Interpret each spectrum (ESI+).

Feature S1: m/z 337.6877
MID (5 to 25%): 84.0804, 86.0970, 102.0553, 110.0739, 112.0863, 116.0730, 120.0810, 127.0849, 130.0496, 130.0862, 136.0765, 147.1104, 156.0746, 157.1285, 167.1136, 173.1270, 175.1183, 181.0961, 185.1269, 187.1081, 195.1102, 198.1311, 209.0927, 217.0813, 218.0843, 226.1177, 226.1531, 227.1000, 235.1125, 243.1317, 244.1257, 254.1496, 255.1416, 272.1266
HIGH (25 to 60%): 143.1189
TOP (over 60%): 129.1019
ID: Fragments with one fitting formula: 136.0765 C8H10NO+, 130.0496 C5H8NO3+, 120.0810 C8H10N+, 102.0553 C4H8NO2+, 86.0970 C5H12N+, 84.0804 C5H10N+. Commonly read as 120.0810 (phenylalanine immonium), 86.0970 (leucine or isoleucine immonium), 84.0804 (lysine or pipecolate immonium), though other structures fit. Retention time: 2.8 min.

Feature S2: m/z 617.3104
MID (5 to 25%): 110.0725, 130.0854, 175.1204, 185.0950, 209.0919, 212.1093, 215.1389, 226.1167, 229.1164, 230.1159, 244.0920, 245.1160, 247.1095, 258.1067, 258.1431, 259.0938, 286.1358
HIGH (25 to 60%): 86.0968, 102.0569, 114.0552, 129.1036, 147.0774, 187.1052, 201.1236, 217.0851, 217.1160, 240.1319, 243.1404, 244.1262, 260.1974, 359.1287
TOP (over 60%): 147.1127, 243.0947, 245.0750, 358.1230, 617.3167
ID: Ion C26H45N6O11+, likely [M+H]+ of C26H44N6O11; structure open. A better scan would help confirm this. Retention time: 2.8 min.
Annotated peaks: 86.0968 C5H12N+; 110.0725 C5H8N3+; 114.0552 C5H8NO2+; 147.0774 C5H11N2O3+; 147.1127 C6H15N2O2+; 185.0950 C11H11N3+•; 201.1236 C9H17N2O3+; 209.0919 C10H13N2O3+; 215.1389 C10H19N2O3+; 217.0851 C11H11N3O2+•; 243.0947 C5H15N4O7+; 244.0920 C7H12N6O4+•; 244.1262 C5H18N5O6+; 245.1160 C11H13N6O+; 258.1431 C9H18N6O3+•; 260.1974 C12H26N3O3+; 617.3167 C26H45N6O11+ (precursor)

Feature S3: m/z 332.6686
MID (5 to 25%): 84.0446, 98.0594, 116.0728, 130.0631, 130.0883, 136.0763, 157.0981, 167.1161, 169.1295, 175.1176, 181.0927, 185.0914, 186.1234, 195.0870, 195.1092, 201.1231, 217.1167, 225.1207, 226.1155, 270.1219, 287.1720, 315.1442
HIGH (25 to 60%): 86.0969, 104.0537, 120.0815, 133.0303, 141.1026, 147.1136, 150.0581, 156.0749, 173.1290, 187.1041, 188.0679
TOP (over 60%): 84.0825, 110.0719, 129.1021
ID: Fragments with one fitting formula: 120.0815 C8H10N+, 86.0969 C5H12N+, 84.0446 C4H6NO+. Commonly read as 120.0815 (phenylalanine immonium), 86.0969 (leucine or isoleucine immonium), 84.0446 (glutamate or glutamine fragment), though other structures fit. Retention time: 2.8 min.

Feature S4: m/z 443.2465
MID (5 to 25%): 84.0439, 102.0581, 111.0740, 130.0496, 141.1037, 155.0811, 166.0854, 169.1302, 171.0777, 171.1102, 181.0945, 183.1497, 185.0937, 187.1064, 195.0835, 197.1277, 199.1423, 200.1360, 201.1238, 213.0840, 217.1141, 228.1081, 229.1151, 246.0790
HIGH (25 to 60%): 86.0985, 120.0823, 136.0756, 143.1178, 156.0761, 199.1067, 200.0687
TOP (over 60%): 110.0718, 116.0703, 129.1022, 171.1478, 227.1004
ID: Ion C20H35N4O7+, likely [M+H]+ of C20H34N4O7; structure open. A better scan would help confirm this. Retention time: 2.7 min.
Candidates for C20H34N4O7 [M+H]+, with the chance of each: CC(C)C(N)C(=O)NC(C(=O)NC(CCC(=O)O)C(=O)N1CCCC1C(=O)O)C(C)C (in silico) 12%; CCC(C)C(NC(=O)C(C)(C)N)C(=O)NC(CCC(=O)O)C(=O)N1CCCC1C(=O)O (in silico) 3%; none of these 85%
Annotated peaks: 84.0439 C4H6NO+; 110.0718 C5H8N3+; 116.0703 C5H10NO2+; 129.1022 C6H13N2O+; 130.0496 C5H8NO3+; 136.0756 C8H10NO+; 143.1178 C7H15N2O+; 155.0811 C7H11N2O2+; 166.0854 C7H10N4O+•; 171.0777 C7H11N2O3+; 183.1497 C10H19N2O+; 200.0687 C9H12O5+•; 201.1238 C9H17N2O3+; 213.0840 C4H13N4O6+; 228.1081 C7H18NO7+; 229.1151 C5H17N4O6+

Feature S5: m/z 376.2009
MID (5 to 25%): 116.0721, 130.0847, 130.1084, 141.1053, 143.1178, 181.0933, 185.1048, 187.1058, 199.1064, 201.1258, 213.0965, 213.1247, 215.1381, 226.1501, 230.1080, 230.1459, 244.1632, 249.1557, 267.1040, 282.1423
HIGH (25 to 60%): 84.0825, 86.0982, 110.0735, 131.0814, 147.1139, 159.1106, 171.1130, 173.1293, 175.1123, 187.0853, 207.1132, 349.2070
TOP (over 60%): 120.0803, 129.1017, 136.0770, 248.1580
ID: Mass differences fit C6H10O4 to 230.1459. Fragments with one fitting formula: 131.0814 C5H11N2O2+, 120.0803 C8H10N+. Commonly read as 120.0803 (phenylalanine immonium), though other structures fit. Retention time: 2.8 min.

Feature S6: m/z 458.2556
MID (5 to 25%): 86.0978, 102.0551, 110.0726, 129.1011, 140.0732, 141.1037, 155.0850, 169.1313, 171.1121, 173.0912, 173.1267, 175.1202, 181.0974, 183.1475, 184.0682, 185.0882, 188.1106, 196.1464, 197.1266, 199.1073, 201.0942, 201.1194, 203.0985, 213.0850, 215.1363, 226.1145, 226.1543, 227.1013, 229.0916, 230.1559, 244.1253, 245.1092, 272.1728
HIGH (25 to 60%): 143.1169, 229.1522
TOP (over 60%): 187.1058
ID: Fragments with one fitting formula: 102.0551 C4H8NO2+. Retention time: 2.8 min.

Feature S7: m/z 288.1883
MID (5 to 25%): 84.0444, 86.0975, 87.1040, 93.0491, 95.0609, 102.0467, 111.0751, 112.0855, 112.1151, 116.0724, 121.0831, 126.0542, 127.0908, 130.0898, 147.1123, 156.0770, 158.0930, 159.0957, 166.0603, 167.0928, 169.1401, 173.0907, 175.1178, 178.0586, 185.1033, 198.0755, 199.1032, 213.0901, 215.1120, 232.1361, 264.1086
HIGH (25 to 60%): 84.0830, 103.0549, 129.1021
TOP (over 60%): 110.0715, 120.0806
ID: Fragments with one fitting formula: 84.0444 C4H6NO+. Retention time: 2.8 min.

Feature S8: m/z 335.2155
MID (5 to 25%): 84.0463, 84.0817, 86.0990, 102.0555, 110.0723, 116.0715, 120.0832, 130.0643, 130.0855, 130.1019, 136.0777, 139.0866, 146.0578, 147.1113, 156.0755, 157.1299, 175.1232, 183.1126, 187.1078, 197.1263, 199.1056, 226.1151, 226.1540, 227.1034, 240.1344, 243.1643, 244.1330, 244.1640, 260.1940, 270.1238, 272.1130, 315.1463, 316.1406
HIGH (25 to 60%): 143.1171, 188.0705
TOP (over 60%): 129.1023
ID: Fragments with one fitting formula: 129.1023 C6H13N2O+, 116.0715 C5H10NO2+, 102.0555 C4H8NO2+. Retention time: 2.8 min.

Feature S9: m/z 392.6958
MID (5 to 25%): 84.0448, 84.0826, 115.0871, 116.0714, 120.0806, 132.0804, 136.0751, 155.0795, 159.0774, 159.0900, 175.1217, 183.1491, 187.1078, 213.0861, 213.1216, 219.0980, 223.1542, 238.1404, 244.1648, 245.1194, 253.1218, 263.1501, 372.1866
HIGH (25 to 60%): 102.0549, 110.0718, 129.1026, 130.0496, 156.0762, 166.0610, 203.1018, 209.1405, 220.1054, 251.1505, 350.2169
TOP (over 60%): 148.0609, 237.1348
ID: Fragments with one fitting formula: 148.0609 C5H10NO4+, 132.0804 C9H10N+, 130.0496 C5H8NO3+, 129.1026 C6H13N2O+, 120.0806 C8H10N+, 116.0714 C5H10NO2+, 115.0871 C5H11N2O+, 110.0718 C5H8N3+, 102.0549 C4H8NO2+, 84.0448 C4H6NO+. Commonly read as 120.0806 (phenylalanine immonium), 110.0718 (histidine immonium), though other structures fit. Retention time: 2.8 min.

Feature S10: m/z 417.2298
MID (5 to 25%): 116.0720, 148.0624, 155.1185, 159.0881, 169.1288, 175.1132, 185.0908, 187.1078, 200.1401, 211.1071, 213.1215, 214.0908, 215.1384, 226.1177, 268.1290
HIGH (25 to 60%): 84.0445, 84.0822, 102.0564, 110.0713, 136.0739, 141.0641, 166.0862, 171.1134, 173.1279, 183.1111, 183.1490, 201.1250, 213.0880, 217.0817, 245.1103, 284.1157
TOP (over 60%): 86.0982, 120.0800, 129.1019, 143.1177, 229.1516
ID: Fragments with one fitting formula: 171.1134 C8H15N2O2+, 155.1185 C8H15N2O+, 110.0713 C5H8N3+, 84.0445 C4H6NO+. Commonly read as 110.0713 (histidine immonium), 84.0445 (glutamate or glutamine fragment), though other structures fit. Retention time: 2.8 min.

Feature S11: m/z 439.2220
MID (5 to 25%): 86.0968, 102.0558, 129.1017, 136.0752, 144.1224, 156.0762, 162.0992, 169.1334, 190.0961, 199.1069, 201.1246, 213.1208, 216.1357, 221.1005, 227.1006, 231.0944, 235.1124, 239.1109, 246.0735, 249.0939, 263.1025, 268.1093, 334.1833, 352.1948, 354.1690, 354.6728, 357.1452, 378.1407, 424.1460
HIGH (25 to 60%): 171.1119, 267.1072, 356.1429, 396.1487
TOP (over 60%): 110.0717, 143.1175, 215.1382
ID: Fragments with one fitting formula: 110.0717 C5H8N3+, 102.0558 C4H8NO2+, 86.0968 C5H12N+. Commonly read as 110.0717 (histidine immonium), though other structures fit. Retention time: 2.7 min.

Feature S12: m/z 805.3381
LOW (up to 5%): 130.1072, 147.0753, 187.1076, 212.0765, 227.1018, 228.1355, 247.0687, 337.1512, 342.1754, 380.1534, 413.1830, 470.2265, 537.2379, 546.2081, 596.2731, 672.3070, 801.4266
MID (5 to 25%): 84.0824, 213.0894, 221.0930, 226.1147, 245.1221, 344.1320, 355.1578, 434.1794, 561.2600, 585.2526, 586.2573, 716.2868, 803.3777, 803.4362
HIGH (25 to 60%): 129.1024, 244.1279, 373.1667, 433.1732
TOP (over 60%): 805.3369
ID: Best ion formula, uncertain: C32H53N8O14S+. Retention time: 2.8 min.
Annotated peaks: 129.1024 C6H13N2O+; 187.1076 C8H15N2O3+; 212.0765 C6H14NO7+; 213.0894 C10H9N6+; 226.1147 C5H16N5O5+; 228.1355 C10H18N3O3+; 245.1221 C12H21O3S+; 805.3369 C32H53N8O14S+ (precursor)

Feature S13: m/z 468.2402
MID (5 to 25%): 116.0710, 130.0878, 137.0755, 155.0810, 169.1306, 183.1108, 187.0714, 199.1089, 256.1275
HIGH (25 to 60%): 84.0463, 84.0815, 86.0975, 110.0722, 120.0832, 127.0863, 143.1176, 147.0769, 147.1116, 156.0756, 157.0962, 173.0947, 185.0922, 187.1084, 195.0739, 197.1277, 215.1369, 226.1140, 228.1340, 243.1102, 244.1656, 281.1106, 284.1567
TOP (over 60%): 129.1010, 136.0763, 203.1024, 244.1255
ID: Fragments with one fitting formula: 147.0769 C5H11N2O3+, 136.0763 C8H10NO+, 116.0710 C5H10NO2+, 84.0815 C5H10N+. Commonly read as 136.0763 (tyrosine immonium), 84.0815 (lysine or pipecolate immonium), though other structures fit. Retention time: 2.8 min.

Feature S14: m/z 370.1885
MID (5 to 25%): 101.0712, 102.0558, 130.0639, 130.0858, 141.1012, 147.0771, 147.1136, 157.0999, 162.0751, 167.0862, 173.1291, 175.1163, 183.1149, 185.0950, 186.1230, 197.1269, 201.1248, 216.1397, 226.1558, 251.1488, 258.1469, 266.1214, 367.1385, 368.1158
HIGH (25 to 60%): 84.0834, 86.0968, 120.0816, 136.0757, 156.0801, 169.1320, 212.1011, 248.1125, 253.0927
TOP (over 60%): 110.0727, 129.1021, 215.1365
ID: Fragments with one fitting formula: 173.1291 C8H17N2O2+, 147.1136 C6H15N2O2+, 147.0771 C5H11N2O3+, 120.0816 C8H10N+, 102.0558 C4H8NO2+, 101.0712 C4H9N2O+, 86.0968 C5H12N+. Commonly read as 120.0816 (phenylalanine immonium), 86.0968 (leucine or isoleucine immonium), though other structures fit. Retention time: 2.9 min.

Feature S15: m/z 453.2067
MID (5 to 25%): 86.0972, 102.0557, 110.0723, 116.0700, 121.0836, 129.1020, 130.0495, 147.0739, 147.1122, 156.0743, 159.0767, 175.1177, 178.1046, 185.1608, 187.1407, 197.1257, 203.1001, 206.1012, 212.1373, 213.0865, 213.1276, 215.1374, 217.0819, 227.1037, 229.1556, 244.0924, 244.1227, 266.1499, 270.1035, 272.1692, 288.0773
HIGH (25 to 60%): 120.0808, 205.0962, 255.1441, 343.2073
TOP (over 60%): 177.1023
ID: Fragments with one fitting formula: 159.0767 C6H11N2O3+, 130.0495 C5H8NO3+, 120.0808 C8H10N+, 102.0557 C4H8NO2+, 86.0972 C5H12N+. Commonly read as 120.0808 (phenylalanine immonium), though other structures fit. Retention time: 2.8 min.

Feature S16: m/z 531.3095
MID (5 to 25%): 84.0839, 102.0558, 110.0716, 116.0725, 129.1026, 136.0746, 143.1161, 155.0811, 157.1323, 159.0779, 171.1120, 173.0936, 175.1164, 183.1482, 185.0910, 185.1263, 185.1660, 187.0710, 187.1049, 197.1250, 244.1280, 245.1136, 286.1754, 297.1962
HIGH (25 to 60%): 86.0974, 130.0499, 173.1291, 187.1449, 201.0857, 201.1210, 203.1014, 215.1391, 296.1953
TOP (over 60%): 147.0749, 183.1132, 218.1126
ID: Fragments with one fitting formula: 173.1291 C8H17N2O2+, 130.0499 C5H8NO3+, 129.1026 C6H13N2O+, 110.0716 C5H8N3+, 102.0558 C4H8NO2+. Commonly read as 110.0716 (histidine immonium), though other structures fit. Retention time: 2.8 min.

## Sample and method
Organism or sample type: Mus musculus
Instrument: maXis 4G
Treatment: vehicle
Material: duodenum
Extract: methanol-water (7:3)
Project: Bile acids gavage experiment
Tags: bile acids, mice
Accession: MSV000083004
